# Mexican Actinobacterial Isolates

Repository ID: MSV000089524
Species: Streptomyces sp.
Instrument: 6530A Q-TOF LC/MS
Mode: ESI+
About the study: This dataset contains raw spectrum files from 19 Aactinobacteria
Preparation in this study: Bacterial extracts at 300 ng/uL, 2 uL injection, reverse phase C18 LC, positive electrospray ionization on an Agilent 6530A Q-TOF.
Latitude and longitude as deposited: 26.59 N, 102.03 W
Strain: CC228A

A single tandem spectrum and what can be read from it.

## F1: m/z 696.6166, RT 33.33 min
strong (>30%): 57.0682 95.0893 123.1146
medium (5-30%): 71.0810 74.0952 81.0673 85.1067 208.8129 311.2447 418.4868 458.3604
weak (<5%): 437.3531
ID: Best ion formula, uncertain: C42H82NO6+. Some main peaks are unassigned, so the spectrum may be mixed.
